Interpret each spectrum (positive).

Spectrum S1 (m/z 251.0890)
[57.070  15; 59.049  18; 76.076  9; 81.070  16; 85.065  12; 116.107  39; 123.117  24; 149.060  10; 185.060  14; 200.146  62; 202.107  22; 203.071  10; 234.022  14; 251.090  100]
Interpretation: Composition C11H16NaO5+; not identified further. A better scan would help confirm this. RT 1.9 min.

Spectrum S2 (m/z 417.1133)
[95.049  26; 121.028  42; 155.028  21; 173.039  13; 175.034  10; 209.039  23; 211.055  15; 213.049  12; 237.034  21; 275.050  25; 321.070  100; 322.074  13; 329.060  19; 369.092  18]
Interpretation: Reads as calcium adduct ion (CaC16H27NO7S+). Confidence 0.64. RT 1.9 min.

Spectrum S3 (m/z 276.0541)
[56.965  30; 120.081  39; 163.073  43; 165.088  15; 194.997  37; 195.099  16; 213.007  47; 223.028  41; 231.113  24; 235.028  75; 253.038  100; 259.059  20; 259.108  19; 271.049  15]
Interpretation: Likely metal adduct ion. Confidence 0.58. RT 2.0 min.

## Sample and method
Mass spectrometer: Q Exactive
Study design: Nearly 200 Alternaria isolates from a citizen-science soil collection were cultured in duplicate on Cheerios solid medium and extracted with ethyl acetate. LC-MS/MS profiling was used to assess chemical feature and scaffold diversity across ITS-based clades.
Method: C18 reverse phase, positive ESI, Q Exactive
Run type: pooled QC
Dataset: Chemical and Genetic Fungal Diversity
MassIVE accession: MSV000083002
